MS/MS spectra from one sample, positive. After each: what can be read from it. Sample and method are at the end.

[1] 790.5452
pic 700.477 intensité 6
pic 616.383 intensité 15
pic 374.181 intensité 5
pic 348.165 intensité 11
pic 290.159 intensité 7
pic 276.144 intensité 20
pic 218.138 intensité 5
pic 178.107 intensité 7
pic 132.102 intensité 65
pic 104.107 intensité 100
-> Ion formula probably C45H76NO10+. Eluted at 1150 s.

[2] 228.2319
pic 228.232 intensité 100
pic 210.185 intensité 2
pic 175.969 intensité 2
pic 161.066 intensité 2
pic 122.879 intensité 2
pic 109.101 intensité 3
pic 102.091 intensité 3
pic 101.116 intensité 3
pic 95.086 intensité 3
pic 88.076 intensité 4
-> Fragment formulas: 102.091 C5H12NO+, 88.076 C4H10NO+. Likely formula C14H29NO ([M+H]+, ion C14H30NO+). Eluted at 1156 s.

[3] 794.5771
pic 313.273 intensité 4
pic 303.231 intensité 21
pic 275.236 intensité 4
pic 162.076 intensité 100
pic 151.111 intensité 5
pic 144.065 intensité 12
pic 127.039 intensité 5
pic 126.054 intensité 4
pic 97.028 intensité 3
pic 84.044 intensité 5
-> Ion formula probably C45H80NO10+. Estimated probability 0.87. Eluted at 1168 s.

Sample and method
Instrument: LTQ Orbitrap Elite
Run type: blank
Project: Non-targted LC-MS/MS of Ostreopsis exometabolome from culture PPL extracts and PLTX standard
Tags: Ostreopsis, DOM, exometabolome
Repository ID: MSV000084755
